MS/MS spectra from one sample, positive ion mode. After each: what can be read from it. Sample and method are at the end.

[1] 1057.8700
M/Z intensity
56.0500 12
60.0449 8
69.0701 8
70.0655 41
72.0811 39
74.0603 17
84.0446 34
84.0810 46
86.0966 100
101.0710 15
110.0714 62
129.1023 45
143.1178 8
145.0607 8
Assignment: Fragments with one fitting formula: 129.1023 C6H13N2O+, 110.0714 C5H8N3+, 86.0966 C5H12N+, 84.0810 C5H10N+, 70.0655 C4H8N+. Commonly read as 110.0714 (histidine immonium), 86.0966 (leucine or isoleucine immonium), 84.0810 (lysine or pipecolate immonium), though other structures fit. Retention time: 3.7 min.

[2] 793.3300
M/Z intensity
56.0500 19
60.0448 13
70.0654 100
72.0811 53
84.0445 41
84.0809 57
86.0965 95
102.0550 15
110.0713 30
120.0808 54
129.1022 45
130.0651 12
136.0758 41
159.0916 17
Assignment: Fragments with one fitting formula: 120.0808 C8H10N+, 86.0965 C5H12N+, 84.0809 C5H10N+, 72.0811 C4H10N+, 70.0654 C4H8N+. Commonly read as 120.0808 (phenylalanine immonium), 86.0965 (leucine or isoleucine immonium), 84.0809 (lysine or pipecolate immonium), though other structures fit. Retention time: 4.6 min.

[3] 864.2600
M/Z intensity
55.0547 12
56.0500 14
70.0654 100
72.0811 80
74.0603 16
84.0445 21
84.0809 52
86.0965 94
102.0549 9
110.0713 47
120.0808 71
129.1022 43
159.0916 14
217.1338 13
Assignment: Fragments with one fitting formula: 120.0808 C8H10N+, 86.0965 C5H12N+, 84.0809 C5H10N+, 72.0811 C4H10N+, 70.0654 C4H8N+. Commonly read as 120.0808 (phenylalanine immonium), 86.0965 (leucine or isoleucine immonium), 84.0809 (lysine or pipecolate immonium), though other structures fit. Retention time: 4.5 min.

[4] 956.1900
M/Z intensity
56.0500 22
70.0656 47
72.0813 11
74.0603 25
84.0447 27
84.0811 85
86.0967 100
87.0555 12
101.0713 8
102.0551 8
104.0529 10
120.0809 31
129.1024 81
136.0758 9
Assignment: Fragments with one fitting formula: 129.1024 C6H13N2O+, 120.0809 C8H10N+, 86.0967 C5H12N+, 84.0811 C5H10N+, 70.0656 C4H8N+. Commonly read as 120.0809 (phenylalanine immonium), 86.0967 (leucine or isoleucine immonium), 84.0811 (lysine or pipecolate immonium), though other structures fit. Retention time: 4.4 min.

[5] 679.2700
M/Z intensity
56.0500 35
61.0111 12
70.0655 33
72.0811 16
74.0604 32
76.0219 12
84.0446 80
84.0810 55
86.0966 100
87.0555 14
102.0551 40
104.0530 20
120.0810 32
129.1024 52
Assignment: Fragments with one fitting formula: 129.1024 C6H13N2O+, 102.0551 C4H8NO2+, 86.0966 C5H12N+, 84.0810 C5H10N+, 84.0446 C4H6NO+. Commonly read as 86.0966 (leucine or isoleucine immonium), 84.0810 (lysine or pipecolate immonium), 84.0446 (glutamate or glutamine fragment), though other structures fit. Retention time: 4.0 min.

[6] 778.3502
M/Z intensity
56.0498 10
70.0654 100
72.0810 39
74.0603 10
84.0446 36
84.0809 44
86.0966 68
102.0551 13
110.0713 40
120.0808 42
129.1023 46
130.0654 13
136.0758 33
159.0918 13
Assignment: Fragments with one fitting formula: 129.1023 C6H13N2O+, 120.0808 C8H10N+, 86.0966 C5H12N+, 84.0809 C5H10N+, 70.0654 C4H8N+. Commonly read as 120.0808 (phenylalanine immonium), 86.0966 (leucine or isoleucine immonium), 84.0809 (lysine or pipecolate immonium), though other structures fit. Retention time: 4.6 min.

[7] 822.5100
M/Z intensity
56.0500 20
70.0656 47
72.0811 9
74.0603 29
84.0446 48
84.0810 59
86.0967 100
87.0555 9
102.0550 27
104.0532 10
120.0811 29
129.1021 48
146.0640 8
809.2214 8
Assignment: Fragments with one fitting formula: 129.1021 C6H13N2O+, 86.0967 C5H12N+, 84.0810 C5H10N+, 84.0446 C4H6NO+, 70.0656 C4H8N+. Commonly read as 86.0967 (leucine or isoleucine immonium), 84.0810 (lysine or pipecolate immonium), 84.0446 (glutamate or glutamine fragment), though other structures fit. Retention time: 4.3 min.

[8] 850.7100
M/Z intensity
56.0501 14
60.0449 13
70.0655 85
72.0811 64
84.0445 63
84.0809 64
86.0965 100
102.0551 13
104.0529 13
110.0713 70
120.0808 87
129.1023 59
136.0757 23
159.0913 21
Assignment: Fragments with one fitting formula: 120.0808 C8H10N+, 110.0713 C5H8N3+, 86.0965 C5H12N+, 84.0809 C5H10N+, 70.0655 C4H8N+. Commonly read as 120.0808 (phenylalanine immonium), 110.0713 (histidine immonium), 86.0965 (leucine or isoleucine immonium), though other structures fit. Retention time: 4.5 min.

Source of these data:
Organism or sample type: Mus musculus
Acquired on: Q Exactive
Run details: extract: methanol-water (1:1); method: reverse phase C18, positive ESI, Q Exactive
Project: ABX 3D Mouse Plates 1-16
